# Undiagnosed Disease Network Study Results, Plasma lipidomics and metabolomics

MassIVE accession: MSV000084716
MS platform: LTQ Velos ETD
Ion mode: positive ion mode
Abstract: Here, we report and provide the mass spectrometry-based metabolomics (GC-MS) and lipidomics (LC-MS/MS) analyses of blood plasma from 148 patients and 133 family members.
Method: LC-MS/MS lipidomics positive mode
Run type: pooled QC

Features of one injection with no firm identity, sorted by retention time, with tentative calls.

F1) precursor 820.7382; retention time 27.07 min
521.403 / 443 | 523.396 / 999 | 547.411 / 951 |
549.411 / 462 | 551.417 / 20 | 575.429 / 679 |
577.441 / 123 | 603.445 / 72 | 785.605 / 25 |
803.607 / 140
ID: Composition C51H98NO6+; not identified further. This scan alone may not settle the call. Some main peaks are unassigned, so the spectrum may be mixed.

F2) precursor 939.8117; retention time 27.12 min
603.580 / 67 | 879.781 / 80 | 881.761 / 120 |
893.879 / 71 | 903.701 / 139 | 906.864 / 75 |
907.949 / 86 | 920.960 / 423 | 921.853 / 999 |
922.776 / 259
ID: Best ion formula, uncertain: C59H107N2O6+. Another ion of the same compound would help confirm this.

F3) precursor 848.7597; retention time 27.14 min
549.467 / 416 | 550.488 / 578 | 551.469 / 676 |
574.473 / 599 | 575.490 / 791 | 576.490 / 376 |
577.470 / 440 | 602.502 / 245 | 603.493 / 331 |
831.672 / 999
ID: Best ion formula, uncertain: C53H100NO6+. What was isolated is the M+2 isotope of that ion.

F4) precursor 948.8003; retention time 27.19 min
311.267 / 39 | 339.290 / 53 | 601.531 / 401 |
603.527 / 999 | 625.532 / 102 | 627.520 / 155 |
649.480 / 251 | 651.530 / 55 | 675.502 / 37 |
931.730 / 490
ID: Composition C61H106NO6+; not identified further. This scan alone may not settle the call.

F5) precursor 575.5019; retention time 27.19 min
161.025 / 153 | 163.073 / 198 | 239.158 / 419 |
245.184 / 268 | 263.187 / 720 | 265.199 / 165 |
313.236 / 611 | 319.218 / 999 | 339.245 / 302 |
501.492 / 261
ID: Composition C37H67O4+; not identified further. This scan alone may not settle the call. Some main peaks are unassigned, so the spectrum may be mixed.

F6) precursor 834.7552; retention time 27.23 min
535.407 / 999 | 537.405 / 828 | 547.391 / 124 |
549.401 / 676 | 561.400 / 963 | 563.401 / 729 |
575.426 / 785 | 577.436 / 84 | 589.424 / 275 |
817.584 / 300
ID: Composition C52H100NO6+; not identified further. This scan alone may not settle the call. Some main peaks are unassigned, so the spectrum may be mixed.

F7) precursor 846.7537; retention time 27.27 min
313.243 / 67 | 547.440 / 223 | 549.489 / 524 = C35H65O4+ |
551.468 / 999 = C34H63O5+ | 573.426 / 951 | 575.453 / 392 = C35H61NO5+• |
577.482 / 184 = C36H65O5+ | 601.473 / 133 | 811.666 / 221 |
829.650 / 563
ID: Best ion formula, uncertain: C53H100NO6+.

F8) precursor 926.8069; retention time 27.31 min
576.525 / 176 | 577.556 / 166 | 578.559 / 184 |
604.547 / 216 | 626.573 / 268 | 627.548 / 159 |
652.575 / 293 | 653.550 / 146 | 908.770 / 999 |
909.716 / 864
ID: Best ion formula, uncertain: C59H106NO6+. What was isolated is the M+2 isotope of that ion.

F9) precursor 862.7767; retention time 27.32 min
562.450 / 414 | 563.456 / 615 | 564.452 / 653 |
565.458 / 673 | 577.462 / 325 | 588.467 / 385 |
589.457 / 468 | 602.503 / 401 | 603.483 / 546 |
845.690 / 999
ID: Best ion formula, uncertain: C54H102NO6+. What was isolated is the M+2 isotope of that ion.

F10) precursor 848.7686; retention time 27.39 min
549.515 / 999 | 575.538 / 643 = C38H71O3+ | 577.509 / 475 = C36H67NO4+• |
603.553 / 192 | 831.766 / 141 = C53H101NO5+•
ID: Composition C53H102NO6+; not identified further. Class: Glycerolipids. This scan alone may not settle the call.

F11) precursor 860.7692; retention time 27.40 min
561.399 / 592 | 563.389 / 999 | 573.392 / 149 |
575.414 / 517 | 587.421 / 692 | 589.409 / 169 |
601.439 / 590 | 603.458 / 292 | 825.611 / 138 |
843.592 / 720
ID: Composition C54H102NO6+; not identified further. This scan alone may not settle the call. Some main peaks are unassigned, so the spectrum may be mixed.

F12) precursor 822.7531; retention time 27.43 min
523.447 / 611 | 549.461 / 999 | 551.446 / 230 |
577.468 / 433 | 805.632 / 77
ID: Best ion formula, uncertain: C51H100NO6+. This scan alone may not settle the call. Some main peaks are unassigned, so the spectrum may be mixed.

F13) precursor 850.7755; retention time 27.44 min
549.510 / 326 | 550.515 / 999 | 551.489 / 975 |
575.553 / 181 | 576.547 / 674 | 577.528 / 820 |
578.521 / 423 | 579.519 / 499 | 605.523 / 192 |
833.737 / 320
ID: Best ion formula, uncertain: C53H102NO6+. What was isolated is the M+2 isotope of that ion.

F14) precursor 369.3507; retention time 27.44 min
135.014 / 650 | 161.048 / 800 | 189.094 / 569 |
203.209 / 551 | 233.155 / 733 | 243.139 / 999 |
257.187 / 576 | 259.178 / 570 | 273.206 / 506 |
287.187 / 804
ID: Composition C27H45+; not identified further. This scan alone may not settle the call. Some main peaks are unassigned, so the spectrum may be mixed.

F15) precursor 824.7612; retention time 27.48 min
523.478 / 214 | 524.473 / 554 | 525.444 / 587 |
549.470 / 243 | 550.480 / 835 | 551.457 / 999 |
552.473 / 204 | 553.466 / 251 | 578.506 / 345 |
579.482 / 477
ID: Best ion formula, uncertain: C51H100NO6+. What was isolated is the M+2 isotope of that ion.

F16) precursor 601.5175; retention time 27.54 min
95.085 / 586 = C7H11+ | 97.101 / 182 = C7H13+ | 109.101 / 430 = C8H13+ |
121.101 / 333 = C9H13+ | 123.117 / 250 = C9H15+ | 135.117 / 307 = C10H15+ |
149.133 / 178 = C11H17+ | 263.237 / 248 = C18H31O+ | 265.253 / 175 = C18H33O+ |
601.520 / 999 = C39H69O4+ precursor
ID: Likely formula C39H70O5 ([M+H-H2O]+, ion C39H69O4+).

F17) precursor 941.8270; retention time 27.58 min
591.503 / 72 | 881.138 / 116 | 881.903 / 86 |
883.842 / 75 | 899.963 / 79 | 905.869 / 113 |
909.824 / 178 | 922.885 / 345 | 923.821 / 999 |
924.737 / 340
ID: Best ion formula, uncertain: C59H109N2O6+. Another ion of the same compound would help confirm this.

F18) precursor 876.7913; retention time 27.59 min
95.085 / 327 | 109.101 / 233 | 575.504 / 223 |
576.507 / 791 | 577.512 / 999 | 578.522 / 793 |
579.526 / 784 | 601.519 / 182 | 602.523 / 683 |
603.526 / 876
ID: Best ion formula, uncertain: C55H104NO6+. What was isolated is the M+2 isotope of that ion.

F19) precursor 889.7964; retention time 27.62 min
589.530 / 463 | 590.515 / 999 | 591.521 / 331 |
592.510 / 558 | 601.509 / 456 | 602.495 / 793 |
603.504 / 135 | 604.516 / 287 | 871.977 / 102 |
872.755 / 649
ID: Best ion formula, uncertain: C55H105N2O6+. Another ion of the same compound would help confirm this.

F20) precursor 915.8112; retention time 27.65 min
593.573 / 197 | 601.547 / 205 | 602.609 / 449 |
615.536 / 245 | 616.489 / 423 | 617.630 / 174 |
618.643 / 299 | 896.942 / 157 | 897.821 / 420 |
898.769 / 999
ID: Best ion formula, uncertain: C57H107N2O6+. Another ion of the same compound would help confirm this.

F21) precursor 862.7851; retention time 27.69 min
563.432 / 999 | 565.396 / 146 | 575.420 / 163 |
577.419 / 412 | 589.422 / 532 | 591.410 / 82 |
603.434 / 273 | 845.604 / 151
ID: Composition C54H104NO6+; not identified further. This scan alone may not settle the call. Some main peaks are unassigned, so the spectrum may be mixed.

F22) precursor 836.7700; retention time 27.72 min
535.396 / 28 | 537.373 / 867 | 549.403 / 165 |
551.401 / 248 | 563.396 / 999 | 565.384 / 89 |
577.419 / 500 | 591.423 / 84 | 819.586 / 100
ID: Composition C52H102NO6+; not identified further. This scan alone may not settle the call. Some main peaks are unassigned, so the spectrum may be mixed.

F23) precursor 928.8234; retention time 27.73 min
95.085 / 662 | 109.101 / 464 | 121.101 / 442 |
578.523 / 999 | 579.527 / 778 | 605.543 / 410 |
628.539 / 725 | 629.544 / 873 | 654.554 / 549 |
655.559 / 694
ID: Composition C59H108NO6+; not identified further. What was isolated is the M+2 isotope of that ion.

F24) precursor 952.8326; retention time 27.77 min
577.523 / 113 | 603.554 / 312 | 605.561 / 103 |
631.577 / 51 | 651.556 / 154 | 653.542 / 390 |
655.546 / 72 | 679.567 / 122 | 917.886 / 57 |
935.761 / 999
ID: Composition C61H110NO6+; not identified further.

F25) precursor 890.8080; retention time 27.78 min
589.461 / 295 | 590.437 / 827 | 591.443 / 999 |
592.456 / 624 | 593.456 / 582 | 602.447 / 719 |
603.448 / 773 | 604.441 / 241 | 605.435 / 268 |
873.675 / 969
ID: Best ion formula, uncertain: C56H106NO6+. What was isolated is the M+2 isotope of that ion.

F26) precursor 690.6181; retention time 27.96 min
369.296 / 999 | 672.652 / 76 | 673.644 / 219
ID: Best ion formula, uncertain: C47H80NO2+. This scan alone may not settle the call. Some main peaks are unassigned, so the spectrum may be mixed.

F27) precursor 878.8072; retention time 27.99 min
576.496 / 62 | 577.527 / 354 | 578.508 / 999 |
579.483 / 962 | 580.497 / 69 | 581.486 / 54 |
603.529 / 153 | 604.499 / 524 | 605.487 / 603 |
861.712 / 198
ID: Best ion formula, uncertain: C55H106NO6+. What was isolated is the M+2 isotope of that ion.

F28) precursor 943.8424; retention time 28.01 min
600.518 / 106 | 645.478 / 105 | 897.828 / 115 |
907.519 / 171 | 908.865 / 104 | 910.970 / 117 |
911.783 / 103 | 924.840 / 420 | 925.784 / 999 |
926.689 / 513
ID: Best ion formula, uncertain: C59H111N2O6+. Another ion of the same compound would help confirm this. Some main peaks are unassigned, so the spectrum may be mixed.

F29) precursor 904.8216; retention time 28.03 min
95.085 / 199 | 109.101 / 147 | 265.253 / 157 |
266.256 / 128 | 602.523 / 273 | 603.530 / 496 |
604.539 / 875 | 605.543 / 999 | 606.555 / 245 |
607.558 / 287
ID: Best ion formula, uncertain: C57H108NO6+. What was isolated is the M+2 isotope of that ion.

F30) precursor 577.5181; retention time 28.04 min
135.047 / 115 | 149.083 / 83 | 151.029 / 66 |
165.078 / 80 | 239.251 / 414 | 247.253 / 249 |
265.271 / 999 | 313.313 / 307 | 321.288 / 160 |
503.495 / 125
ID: Composition C37H69O4+; not identified further. This scan alone may not settle the call. Some main peaks are unassigned, so the spectrum may be mixed.

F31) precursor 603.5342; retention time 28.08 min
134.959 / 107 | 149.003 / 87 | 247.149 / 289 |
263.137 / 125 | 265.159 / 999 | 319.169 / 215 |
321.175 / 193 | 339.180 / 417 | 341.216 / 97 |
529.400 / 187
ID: Best ion formula, uncertain: C39H71O4+.

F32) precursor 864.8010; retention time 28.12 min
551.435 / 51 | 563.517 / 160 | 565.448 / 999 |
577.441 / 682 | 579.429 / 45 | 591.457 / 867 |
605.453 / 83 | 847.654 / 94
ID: Best ion formula, uncertain: C54H106NO6+. Some main peaks are unassigned, so the spectrum may be mixed.

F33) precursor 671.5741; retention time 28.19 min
95.085 / 31 | 109.101 / 36 | 135.117 / 44 = C10H15+ |
147.117 / 64 = C11H15+ | 149.133 / 38 | 161.133 / 65 = C12H17+ |
175.148 / 33 | 303.230 / 999 = C18H32NaO2+ | 369.352 / 178 = C27H45+ |
671.575 / 719 = C45H76NaO2+ precursor
ID: A weak lead: CE 18:2, C45H76O2, [M+Na]+.

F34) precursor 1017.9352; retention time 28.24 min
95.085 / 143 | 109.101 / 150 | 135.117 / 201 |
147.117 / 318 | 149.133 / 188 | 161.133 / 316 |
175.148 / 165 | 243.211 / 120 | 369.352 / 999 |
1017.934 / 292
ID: By mass alone: 161.133 C12H17+, 149.133 C11H17+, 147.117 C11H15+, 135.117 C10H15+, 109.101 C8H13+, 95.085 C7H11+.
